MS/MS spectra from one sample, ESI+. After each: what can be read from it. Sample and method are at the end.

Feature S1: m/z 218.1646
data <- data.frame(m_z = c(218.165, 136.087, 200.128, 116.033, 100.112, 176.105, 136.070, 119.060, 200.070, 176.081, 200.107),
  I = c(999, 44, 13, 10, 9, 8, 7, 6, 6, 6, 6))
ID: Ion formula probably C13H20N3+. Confidence 0.51. Retention 4.5 min.
Peak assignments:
  100.112 = C6H14N+
  119.060 = C7H7N2+
  136.087 = C7H10N3+
  218.165 = C13H20N3+ (precursor)

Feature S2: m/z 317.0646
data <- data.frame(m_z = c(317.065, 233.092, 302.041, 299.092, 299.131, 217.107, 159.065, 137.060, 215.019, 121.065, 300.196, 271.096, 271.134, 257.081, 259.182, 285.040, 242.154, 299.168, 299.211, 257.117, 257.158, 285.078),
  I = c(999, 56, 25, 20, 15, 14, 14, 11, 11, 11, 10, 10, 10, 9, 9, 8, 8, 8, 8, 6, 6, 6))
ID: Ion formula probably C16H13O7+. Retention 4.8 min.

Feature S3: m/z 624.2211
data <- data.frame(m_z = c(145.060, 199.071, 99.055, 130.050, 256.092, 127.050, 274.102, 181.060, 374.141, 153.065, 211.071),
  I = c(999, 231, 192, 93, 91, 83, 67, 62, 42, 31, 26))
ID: Low-mass fragments fit 145.060 C5H9N2O3+, 130.050 C5H8NO3+, 127.050 C5H7N2O2+, 99.055 C4H7N2O+. No confident formula. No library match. Retention 4.9 min.

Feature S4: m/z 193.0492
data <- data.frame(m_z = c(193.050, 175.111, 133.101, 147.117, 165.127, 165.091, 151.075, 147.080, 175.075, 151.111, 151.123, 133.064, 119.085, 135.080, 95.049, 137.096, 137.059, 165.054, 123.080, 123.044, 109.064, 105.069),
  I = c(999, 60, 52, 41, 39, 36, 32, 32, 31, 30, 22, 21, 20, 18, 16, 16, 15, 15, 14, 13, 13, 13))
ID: Ion formula probably C10H9O4+. May be an in-source fragment. Retention 5.1 min.

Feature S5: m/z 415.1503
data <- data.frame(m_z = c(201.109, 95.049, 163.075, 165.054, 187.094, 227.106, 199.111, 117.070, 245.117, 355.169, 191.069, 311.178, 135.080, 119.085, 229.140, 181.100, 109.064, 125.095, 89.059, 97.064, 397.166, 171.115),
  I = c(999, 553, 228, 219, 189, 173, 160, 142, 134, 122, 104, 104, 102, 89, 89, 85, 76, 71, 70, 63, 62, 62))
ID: Low-mass fragments fit 135.080 C9H11O+, 117.070 C9H9+, 97.064 C6H9O+, 95.049 C6H7O+, 89.059 C4H9O2+. No confident formula. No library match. Retention 5.6 min.

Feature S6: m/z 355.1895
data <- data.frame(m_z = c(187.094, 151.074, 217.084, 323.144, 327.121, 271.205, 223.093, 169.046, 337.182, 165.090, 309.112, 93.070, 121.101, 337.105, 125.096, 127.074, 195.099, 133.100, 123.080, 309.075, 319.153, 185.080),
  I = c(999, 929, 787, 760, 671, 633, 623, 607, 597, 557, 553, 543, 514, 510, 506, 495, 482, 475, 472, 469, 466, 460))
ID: Ion formula probably C22H27O4+. Confidence 0.84. Retention 5.9 min.
Ranked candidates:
  CC12C=CC(=O)C=C1CCC1C2C(=O)CC2(C)C(=CCC(=O)O)CCC12 as [M+H]+, p=0.21
  meprednisone, CC1CC2C3CCC4=CC(=O)C=CC4(C)C3C(=O)CC2(C)C1(O)C(=O)CO as [M+H-H2O]+, p=0.05
  C=C1CC2C(CCC3(C)C(C(C)=O)CCC23)C2(C)C(=O)C(=O)C(=O)C=C12 as [M+H]+, p=0.04
  other, p=0.70
Peak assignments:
  93.070 = C7H9+
  121.101 = C9H13+
  123.080 = C8H11O+
  125.096 = C8H13O+
  127.074 = C7H11O2+
  133.100 = C10H13+
  151.074 = C9H11O2+
  165.090 = C10H13O2+
  185.080 = C9H13O4+
  217.084 = C13H13O3+
  271.205 = C19H27O+

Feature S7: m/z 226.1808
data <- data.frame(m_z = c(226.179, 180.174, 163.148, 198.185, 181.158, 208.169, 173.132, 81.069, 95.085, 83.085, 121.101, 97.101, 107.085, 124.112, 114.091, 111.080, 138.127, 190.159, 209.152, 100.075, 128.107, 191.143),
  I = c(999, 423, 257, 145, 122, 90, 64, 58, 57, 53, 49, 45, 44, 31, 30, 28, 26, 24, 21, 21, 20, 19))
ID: Neutral losses: CO to 198.185. Low-mass fragments fit 163.148 C12H19+, 138.127 C9H16N+, 124.112 C8H14N+, 121.101 C9H13+, 114.091 C6H12NO+, 111.080 C7H11O+, 107.085 C8H11+, 100.075 C5H10NO+, 97.101 C7H13+, 95.085 C7H11+, 83.085 C6H11+, 81.069 C6H9+. No confident formula. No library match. Retention 6.4 min.

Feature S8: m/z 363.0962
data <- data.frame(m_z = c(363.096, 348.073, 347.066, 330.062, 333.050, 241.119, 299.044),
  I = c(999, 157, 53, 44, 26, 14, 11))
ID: [M+H]+ of C18H16F2N2O2S; best candidate, uncertain: Difpas-pyrazole, COc1ccc(-n2nc(C(F)F)cc2-c2ccc(S(C)=O)cc2)cc1. Confidence 0.51. Retention 6.8 min.
Peak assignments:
  299.044 = C16H9F2N2S+
  330.062 = C17H12F2N2OS+•
  333.050 = C16H11F2N2O2S+
  347.066 = C17H13F2N2O2S+
  348.073 = C17H14F2N2O2S+•
  363.096 = C18H17F2N2O2S+ (precursor)

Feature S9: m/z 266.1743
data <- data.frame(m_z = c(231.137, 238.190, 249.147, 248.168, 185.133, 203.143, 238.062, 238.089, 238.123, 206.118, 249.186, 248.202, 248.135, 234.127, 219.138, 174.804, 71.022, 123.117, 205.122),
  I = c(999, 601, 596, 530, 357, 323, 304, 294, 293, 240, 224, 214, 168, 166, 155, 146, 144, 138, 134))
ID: The ion is C15H24NO3+. Retention 6.9 min.

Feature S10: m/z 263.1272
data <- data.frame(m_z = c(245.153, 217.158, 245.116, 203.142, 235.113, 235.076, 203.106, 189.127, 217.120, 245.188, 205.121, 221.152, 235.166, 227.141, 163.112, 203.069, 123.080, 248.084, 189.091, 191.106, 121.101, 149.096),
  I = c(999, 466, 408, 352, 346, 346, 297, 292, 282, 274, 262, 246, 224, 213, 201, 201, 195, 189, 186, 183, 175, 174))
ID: The ion is C15H19O4+. Confidence 1.00. Retention 7.7 min.
Ranked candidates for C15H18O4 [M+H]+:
  Helenalin, C=C1C(=O)OC2CC(C)C3C=CC(=O)C3(C)C(O)C12, p=0.46
  Austricine, CC1=CC(=O)C2=C(C)CC(O)C3C(C)C(=O)OC3C12, p=0.07
  other, p=0.47
Peak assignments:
  121.101 = C9H13+
  123.080 = C8H11O+
  149.096 = C10H13O+
  163.112 = C11H15O+
  189.091 = C12H13O2+
  189.127 = C13H17O+
  191.106 = C12H15O2+
  203.069 = C12H11O3+
  203.106 = C13H15O2+
  205.121 = C13H17O2+
  245.116 = C15H17O3+

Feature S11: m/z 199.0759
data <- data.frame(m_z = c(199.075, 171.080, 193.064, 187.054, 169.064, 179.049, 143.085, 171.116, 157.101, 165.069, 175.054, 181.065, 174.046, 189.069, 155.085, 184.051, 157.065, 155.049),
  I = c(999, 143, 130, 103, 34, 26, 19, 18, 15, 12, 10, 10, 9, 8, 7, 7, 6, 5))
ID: Neutral losses: CO to 171.080, CH2O to 169.064. Low-mass fragments fit 155.085 C12H11+, 143.085 C11H11+. No confident formula. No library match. Retention 7.7 min.

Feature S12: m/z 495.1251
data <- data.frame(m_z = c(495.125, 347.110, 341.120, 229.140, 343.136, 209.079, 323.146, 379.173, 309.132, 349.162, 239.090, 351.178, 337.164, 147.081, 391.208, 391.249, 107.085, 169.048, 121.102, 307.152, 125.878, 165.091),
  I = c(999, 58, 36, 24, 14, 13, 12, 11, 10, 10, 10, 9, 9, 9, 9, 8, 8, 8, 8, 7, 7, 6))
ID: Low-mass fragments fit 165.091 C10H13O2+, 107.085 C8H11+. No confident formula. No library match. Retention 8.0 min.

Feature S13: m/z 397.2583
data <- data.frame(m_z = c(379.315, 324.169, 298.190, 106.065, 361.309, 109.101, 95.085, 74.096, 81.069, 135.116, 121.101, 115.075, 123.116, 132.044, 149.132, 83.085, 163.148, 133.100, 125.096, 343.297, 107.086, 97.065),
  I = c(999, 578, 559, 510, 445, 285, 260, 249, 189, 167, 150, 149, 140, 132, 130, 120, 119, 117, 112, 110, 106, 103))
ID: Likely formula C23H32N4O2 ([M+H]+, ion C23H33N4O2+). A better scan would help confirm this. Confidence 0.90. Retention 8.4 min.
Ranked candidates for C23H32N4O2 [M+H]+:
  CCCCNC(=O)Nc1ccc(Cc2ccc(NC(=O)NCCCC)cc2)cc1, p=0.33
  CC(C)CNC(=O)Nc1ccc(Cc2ccc(NC(=O)NCC(C)C)cc2)cc1, p=0.13
  other, p=0.54
Peak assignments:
  74.096 = C4H12N+
  81.069 = C6H9+
  83.085 = C6H11+
  95.085 = C7H11+
  97.065 = C6H9O+
  106.065 = C7H8N+
  107.086 = C8H11+
  109.101 = C8H13+
  115.075 = C6H11O2+
  121.101 = C9H13+
  123.116 = C9H15+
  125.096 = C8H13O+
  132.044 = C8H6NO+
  133.100 = C10H13+
  135.116 = C10H15+
  149.132 = C11H17+
  163.148 = C12H19+
  298.190 = C18H24N3O+
  324.169 = C19H22N3O2+

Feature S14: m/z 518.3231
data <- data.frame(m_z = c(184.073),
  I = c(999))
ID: Probably LPC 18:3, C26H48NO7P, as [M+H]+. Confidence 0.85. Retention 8.6 min.
Peak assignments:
  184.073 = C5H15NO4P+

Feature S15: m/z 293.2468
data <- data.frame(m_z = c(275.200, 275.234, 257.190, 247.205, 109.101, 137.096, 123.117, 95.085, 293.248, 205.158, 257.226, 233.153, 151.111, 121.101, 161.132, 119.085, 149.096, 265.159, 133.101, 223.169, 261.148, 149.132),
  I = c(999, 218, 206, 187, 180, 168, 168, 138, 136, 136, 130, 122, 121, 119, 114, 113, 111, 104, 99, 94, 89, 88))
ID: Likely formula C19H32O2 ([M+H]+, ion C19H33O2+). Confidence 0.76. Retention 9.0 min.
Ranked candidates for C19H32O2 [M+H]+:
  Androstane-3,17-diol, CC12CCC3C(CCC4CC(O)CCC43C)C1CCC2O, p=0.08
  other, p=0.92
Peak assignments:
  95.085 = C7H11+
  109.101 = C8H13+
  119.085 = C9H11+
  121.101 = C9H13+
  123.117 = C9H15+
  133.101 = C10H13+
  137.096 = C9H13O+
  149.096 = C10H13O+
  149.132 = C11H17+
  151.111 = C10H15O+
  161.132 = C12H17+
  205.158 = C14H21O+
  223.169 = C14H23O2+
  247.205 = C17H27O+
  257.226 = C19H29+
  293.248 = C19H33O2+ (precursor)

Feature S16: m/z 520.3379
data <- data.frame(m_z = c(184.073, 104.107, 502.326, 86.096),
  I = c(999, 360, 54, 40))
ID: Likely formula C26H50NO7P ([M+H]+, ion C26H51NO7P+). Confidence 0.96. Retention 9.1 min.
Peak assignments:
  86.096 = C5H12N+
  104.107 = C5H14NO+
  184.073 = C5H15NO4P+

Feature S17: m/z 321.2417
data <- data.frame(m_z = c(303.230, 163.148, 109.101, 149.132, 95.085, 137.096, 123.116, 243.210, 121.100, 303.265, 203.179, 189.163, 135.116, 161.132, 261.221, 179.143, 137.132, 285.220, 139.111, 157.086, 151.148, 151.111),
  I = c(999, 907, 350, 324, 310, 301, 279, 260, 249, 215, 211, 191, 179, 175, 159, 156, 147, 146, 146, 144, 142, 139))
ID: Likely formula C20H32O3 ([M+H]+, ion C20H33O3+). Class: Prenol lipids. Confidence 0.90. Retention 10.1 min.
Ranked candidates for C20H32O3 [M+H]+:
  Grindelic acid, CC1=CCC2C(C)(C)CCCC2(C)C12CCC(C)(CC(=O)O)O2, p=0.38
  other, p=0.62
Peak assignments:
  95.085 = C7H11+
  109.101 = C8H13+
  121.100 = C9H13+
  123.116 = C9H15+
  135.116 = C10H15+
  137.096 = C9H13O+
  137.132 = C10H17+
  139.111 = C9H15O+
  149.132 = C11H17+
  151.111 = C10H15O+
  151.148 = C11H19+
  157.086 = C8H13O3+
  161.132 = C12H17+
  163.148 = C12H19+
  179.143 = C12H19O+
  189.163 = C14H21+
  203.179 = C15H23+
  243.210 = C18H27+
  261.221 = C18H29O+
  285.220 = C20H29O+

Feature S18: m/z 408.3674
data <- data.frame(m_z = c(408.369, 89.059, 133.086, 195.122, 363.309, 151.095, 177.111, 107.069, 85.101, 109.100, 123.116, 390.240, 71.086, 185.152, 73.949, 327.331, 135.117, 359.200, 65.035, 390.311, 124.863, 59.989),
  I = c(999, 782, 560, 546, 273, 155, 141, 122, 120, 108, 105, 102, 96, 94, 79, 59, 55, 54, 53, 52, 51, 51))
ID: Likely formula C22H46O5 ([M+NH4]+, ion C22H50NO5+). Confidence 0.76. Retention 10.2 min.
Ranked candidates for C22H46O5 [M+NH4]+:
  2-[2-[2-(2-tetradecoxyethoxy)ethoxy]ethoxy]ethanol, CCCCCCCCCCCCCCOCCOCCOCCOCCO, p=0.52
  other, p=0.48
Peak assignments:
  71.086 = C5H11+
  85.101 = C6H13+
  107.069 = C4H11O3+
  109.100 = C8H13+
  123.116 = C9H15+
  135.117 = C10H15+
  151.095 = C6H15O4+
  195.122 = C8H19O5+
  363.309 = C20H43O5+
  408.369 = C22H50NO5+ (precursor)

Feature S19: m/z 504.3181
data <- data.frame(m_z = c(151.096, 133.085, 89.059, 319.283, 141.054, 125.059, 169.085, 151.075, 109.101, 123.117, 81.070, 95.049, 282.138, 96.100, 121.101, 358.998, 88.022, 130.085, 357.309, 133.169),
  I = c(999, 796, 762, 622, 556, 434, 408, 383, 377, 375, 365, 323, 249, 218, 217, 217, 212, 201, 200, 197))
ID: Likely siloxane background ion. A better scan would help confirm this. Confidence 0.93. Retention 10.5 min.

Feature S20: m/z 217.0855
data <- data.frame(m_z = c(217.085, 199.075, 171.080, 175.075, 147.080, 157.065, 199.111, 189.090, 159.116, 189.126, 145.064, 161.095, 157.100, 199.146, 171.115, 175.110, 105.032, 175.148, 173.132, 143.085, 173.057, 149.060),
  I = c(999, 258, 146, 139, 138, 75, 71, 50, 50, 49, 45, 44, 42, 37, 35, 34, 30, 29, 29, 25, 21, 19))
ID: Ion formula probably C13H13O3+. This spectrum alone may not be enough to confirm it. Confidence 0.84. Retention 14.8 min.
Peak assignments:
  105.032 = C7H5O+
  143.085 = C11H11+
  145.064 = C10H9O+
  147.080 = C10H11O+
  149.060 = C9H9O2+
  157.065 = C11H9O+
  161.095 = C11H13O+
  171.080 = C12H11O+
  175.075 = C11H11O2+
  189.090 = C12H13O2+
  199.075 = C13H11O2+
  217.085 = C13H13O3+ (precursor)

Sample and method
Source given for the study: environmental samples
MS platform: LTQ Orbitrap Elite
Run details: material: sea spray aerosol on filter
Title: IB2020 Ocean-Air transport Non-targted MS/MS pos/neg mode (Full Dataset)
